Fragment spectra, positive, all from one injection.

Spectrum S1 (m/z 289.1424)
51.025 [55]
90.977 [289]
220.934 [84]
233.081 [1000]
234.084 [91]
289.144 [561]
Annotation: Formula candidates: C17H21O4+ (score 0.44, explains 42%). Losses from the precursor: C4H8 to 233.081. tR 6.2 min.

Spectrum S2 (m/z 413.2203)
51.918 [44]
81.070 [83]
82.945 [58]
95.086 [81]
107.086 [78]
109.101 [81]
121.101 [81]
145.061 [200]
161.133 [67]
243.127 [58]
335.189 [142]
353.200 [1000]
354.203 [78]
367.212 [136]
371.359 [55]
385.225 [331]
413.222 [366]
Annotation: Losses from the precursor: C2H4O2 to 353.200. Fragments with one fitting formula: 161.133 C12H17+, 145.061 C5H9N2O3+, 121.101 C9H13+, 109.101 C8H13+, 107.086 C8H11+, 95.086 C7H11+, 81.070 C6H9+. tR 6.2 min.

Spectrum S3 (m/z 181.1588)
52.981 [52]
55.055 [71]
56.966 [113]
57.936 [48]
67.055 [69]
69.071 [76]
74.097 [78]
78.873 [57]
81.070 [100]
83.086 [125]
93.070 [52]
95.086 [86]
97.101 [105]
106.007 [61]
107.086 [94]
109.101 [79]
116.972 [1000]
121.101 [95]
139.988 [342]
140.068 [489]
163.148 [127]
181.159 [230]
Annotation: Ion formula C12H21O+; adduct and structure open. This scan alone may not settle the call. Much of the strong signal is not assigned to this ion. tR 6.4 min.

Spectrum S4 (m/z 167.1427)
55.055 [264] C4H7+
56.966 [123]
57.034 [82] C3H5O+
57.071 [75] C4H9+
67.055 [141] C5H7+
69.071 [674] C5H9+ (loss of C6H10O)
71.050 [72] C4H7O+ (loss of C7H12)
79.055 [62] C6H7+ (loss of C5H12O)
81.070 [250] C6H9+ (loss of C5H10O)
82.074 [51]
83.050 [94] C5H7O+ (loss of C6H12)
83.086 [500] C6H11+ (loss of C5H8O)
84.960 [1000]
85.065 [38]
93.070 [251] C7H9+ (loss of C4H10O)
95.049 [68] C6H7O+ (loss of C5H12)
95.086 [194] C7H11+ (loss of C4H8O)
97.065 [171] C6H9O+ (loss of C5H10)
97.102 [193] C7H13+ (loss of C4H6O)
102.970 [249]
102.990 [42]
107.086 [251] C8H11+ (loss of C3H8O)
109.101 [191] C8H13+ (loss of C3H6O)
111.081 [181] C7H11O+ (loss of C4H8)
111.117 [38]
117.960 [100]
118.967 [38]
120.981 [135]
121.101 [164] C9H13+ (loss of C2H6O)
123.117 [96] C9H15+ (loss of C2H4O)
125.096 [49] C8H13O+ (loss of C3H6)
135.971 [52]
143.997 [97]
148.120 [66]
149.132 [588] C11H17+ (loss of H2O)
167.143 [783] precursor
Annotation: Ion formula C11H19O+; adduct and structure open. tR 6.5 min.

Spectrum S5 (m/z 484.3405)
80.883 [43]
81.070 [46] C6H9+
180.066 [70] C9H10NO3+
184.138 [50]
224.091 [614] C11H14NO4+
484.342 [1000] precursor
Annotation: Best ion formula, uncertain: C30H46NO4+. tR 6.6 min.

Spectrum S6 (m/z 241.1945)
67.055 [24] C5H7+
81.070 [38] C6H9+
91.055 [15] C7H7+
93.070 [38] C7H9+
95.086 [57] C7H11+
105.070 [34] C8H9+
107.086 [35] C8H11+
109.101 [37] C8H13+
117.069 [11]
119.085 [17] C9H11+
121.101 [28] C9H13+
131.085 [43] C10H11+
132.089 [12]
133.101 [56] C10H13+
135.117 [22] C10H15+
143.086 [32] C11H11+ (loss of C7H14)
145.101 [123] C11H13+ (loss of C7H12)
147.117 [56] C11H15+ (loss of C7H10)
157.101 [49] C12H13+ (loss of C6H12)
159.117 [111] C12H15+ (loss of C6H10)
161.132 [16] C12H17+ (loss of C6H8)
171.116 [91] C13H15+ (loss of C5H10)
173.133 [24] C13H17+ (loss of C5H8)
177.103 [22]
185.132 [163] C14H17+ (loss of C4H8)
199.148 [96] C15H19+ (loss of C3H6)
213.163 [33]
241.195 [1000] precursor
Annotation: C18H25+; most likely C18H28O2 as [M+H-2H2O]+. No structure assigned. tR 6.7 min.
Structure candidates, most likely first: 19 norandrosterone, CC12CCC3C4CCC(O)CC4CCC3C1CCC2=O as [M+H-2H2O]+: 0.13; CC1=C2CCC3C4=C(CCC3C2CC1)CC(O)CC4 as [M+H-H2O]+: 0.08; CC12CCC3C4=C(CCCC4)CCC3C1CCC2=O as [M+H-H2O]+: 0.03; none of these: 0.76

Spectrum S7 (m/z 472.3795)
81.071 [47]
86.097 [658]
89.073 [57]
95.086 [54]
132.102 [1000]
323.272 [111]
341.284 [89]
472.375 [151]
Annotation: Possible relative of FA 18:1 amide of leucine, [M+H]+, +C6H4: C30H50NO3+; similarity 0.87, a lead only. Formula candidates: C30H50NO3+ (score 0.30, explains 82%); C27H54NO3S+ (score 0.10, explains 72%). Fragments with one fitting formula: 132.102 C6H14NO2+, 95.086 C7H11+, 86.097 C5H12N+. Possible markers: 86.097 (leucine or isoleucine immonium). tR 6.8 min.

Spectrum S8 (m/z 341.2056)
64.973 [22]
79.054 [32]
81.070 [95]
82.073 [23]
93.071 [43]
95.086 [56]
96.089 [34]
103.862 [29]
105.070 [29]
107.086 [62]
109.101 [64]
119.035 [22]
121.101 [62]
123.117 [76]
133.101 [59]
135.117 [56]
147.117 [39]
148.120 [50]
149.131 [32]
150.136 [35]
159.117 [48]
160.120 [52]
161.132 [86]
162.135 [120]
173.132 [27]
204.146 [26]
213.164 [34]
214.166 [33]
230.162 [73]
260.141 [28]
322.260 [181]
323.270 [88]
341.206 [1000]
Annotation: Fragments with one fitting formula: 161.132 C12H17+, 159.117 C12H15+, 147.117 C11H15+, 135.117 C10H15+, 133.101 C10H13+, 123.117 C9H15+, 121.101 C9H13+, 109.101 C8H13+, 107.086 C8H11+, 105.070 C8H9+, 95.086 C7H11+, 93.071 C7H9+, 81.070 C6H9+, 79.054 C6H7+. tR 6.8 min.

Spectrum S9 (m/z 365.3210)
54.915 [49]
69.070 [101] C5H9+
81.071 [83] C6H9+
95.086 [217] C7H11+
107.086 [138] C8H11+
109.102 [275] C8H13+
121.102 [66] C9H13+
123.044 [1000]
123.117 [115] C9H15+
133.101 [65] C10H13+
145.102 [66] C11H13+
147.117 [131] C11H15+
149.132 [182] C11H17+
159.117 [145] C12H15+
161.133 [204] C12H17+
163.148 [149] C12H19+
173.133 [100] C13H17+
175.148 [77] C13H19+
177.163 [69] C13H21+
187.149 [108] C14H19+
189.164 [108] C14H21+
201.164 [154] C15H21+
215.180 [128] C16H23+
227.178 [102]
229.194 [108]
240.071 [64]
241.196 [91] C18H25+
255.209 [129]
365.320 [956] precursor
Annotation: Best ion formula, uncertain: C27H41+. Another ion of the same compound would help confirm this. tR 7.1 min.

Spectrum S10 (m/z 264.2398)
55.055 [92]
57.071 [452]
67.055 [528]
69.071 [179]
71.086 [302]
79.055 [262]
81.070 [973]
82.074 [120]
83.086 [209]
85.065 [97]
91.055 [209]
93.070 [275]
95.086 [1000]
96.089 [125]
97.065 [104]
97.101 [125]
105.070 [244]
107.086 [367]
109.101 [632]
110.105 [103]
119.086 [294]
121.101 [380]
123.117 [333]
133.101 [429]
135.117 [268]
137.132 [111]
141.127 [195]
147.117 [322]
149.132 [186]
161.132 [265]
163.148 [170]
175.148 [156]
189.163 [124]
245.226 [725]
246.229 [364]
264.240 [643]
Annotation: Ion formula C18H31O+; adduct and structure open. What was isolated is the M+1 isotope of that ion. tR 7.2 min.

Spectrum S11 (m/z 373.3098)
50.940 [59]
55.055 [79] C4H7+
69.071 [147] C5H9+
83.086 [185] C6H11+
119.113 [66]
123.044 [1000] C7H7O2+
130.842 [79]
137.060 [87] C8H9O2+
146.976 [81]
149.060 [68] C9H9O2+
163.075 [186] C10H11O2+
373.311 [191] precursor
Annotation: Best ion formula, uncertain: C25H41O2+. Another ion of the same compound would help confirm this. tR 7.3 min.

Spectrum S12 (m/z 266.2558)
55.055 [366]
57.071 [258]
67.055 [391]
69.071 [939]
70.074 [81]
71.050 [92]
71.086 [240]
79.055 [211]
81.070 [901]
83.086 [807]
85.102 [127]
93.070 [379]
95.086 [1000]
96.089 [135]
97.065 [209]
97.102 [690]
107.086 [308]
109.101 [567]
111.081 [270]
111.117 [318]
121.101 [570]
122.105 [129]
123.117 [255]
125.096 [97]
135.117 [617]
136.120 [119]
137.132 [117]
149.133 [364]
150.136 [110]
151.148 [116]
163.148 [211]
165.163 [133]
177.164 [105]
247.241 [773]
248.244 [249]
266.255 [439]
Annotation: Best ion formula, uncertain: C18H33O+. What was isolated is the M+1 isotope of that ion. tR 7.9 min.

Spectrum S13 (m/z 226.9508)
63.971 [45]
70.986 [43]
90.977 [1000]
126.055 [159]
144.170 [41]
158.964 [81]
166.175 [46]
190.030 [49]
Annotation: Reads as inorganic or metal-containing ion. tR 8.1 min.

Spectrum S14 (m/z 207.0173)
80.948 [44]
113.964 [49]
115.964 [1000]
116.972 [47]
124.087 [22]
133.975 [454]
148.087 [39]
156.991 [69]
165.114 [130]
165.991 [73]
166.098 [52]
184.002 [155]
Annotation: Unassigned. tR 8.2 min.

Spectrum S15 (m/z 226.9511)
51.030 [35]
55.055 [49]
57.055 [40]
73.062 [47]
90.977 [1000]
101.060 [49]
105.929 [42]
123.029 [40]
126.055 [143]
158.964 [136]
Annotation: Likely salt cluster ion: C3H3O6Na4+. This scan alone may not settle the call. tR 8.6 min.

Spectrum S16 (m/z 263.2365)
57.071 [123] C4H9+
67.055 [265] C5H7+
69.071 [95] C5H9+
71.086 [98] C5H11+
79.055 [99] C6H7+
81.070 [445] C6H9+
83.086 [87] C6H11+
85.065 [53] C5H9O+
85.102 [36] C6H13+
91.055 [98] C7H7+
93.070 [148] C7H9+
95.086 [529] C7H11+
97.065 [75] C6H9O+
97.102 [79] C7H13+
105.070 [90] C8H9+
107.086 [100] C8H11+
109.101 [396] C8H13+
113.096 [62] C7H13O+
119.086 [125] C9H11+
121.101 [200] C9H13+
123.117 [191] C9H15+
133.101 [222] C10H13+
135.117 [129] C10H15+
137.132 [67] C10H17+
147.117 [185] C11H15+
149.132 [151] C11H17+
151.112 [38] C10H15O+
161.132 [136] C12H17+
163.148 [107] C12H19+
165.163 [59] C12H21+ (loss of C6H10O)
175.148 [123] C13H19+ (loss of C5H12O)
189.164 [67] C14H21+ (loss of C4H10O)
219.210 [48] C16H27+ (loss of C2H4O)
245.226 [501] C18H29+ (loss of H2O)
246.229 [61]
263.237 [1000] precursor
Annotation: Ion formula C18H31O+; adduct and structure open. tR 8.8 min.

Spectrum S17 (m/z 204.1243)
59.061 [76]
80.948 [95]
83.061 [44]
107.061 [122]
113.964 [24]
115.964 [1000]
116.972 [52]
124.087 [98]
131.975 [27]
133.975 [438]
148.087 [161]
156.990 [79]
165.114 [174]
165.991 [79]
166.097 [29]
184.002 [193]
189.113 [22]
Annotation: Best ion formula, uncertain: C10H14N5+. Another ion of the same compound would help confirm this. Much of the strong signal is not assigned to this ion. tR 11.9 min.

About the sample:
Organism: Rattus norvegicus
MS platform: Q Exactive
Study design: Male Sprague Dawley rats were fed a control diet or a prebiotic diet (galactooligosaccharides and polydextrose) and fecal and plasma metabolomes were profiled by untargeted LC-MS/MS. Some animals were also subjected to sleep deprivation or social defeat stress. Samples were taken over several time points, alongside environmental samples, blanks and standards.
Extract: methanol-water methanol-water (1:1)
Material: feces
Latitude and longitude as deposited: 42.06 N, 87.67 W
Strain: Sprague Dawley
Treatment: prebiotic diet (GOS and polydextrose)
Method: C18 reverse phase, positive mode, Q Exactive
Time: time point 1
Project: ONR Primary - Stool and Plasma
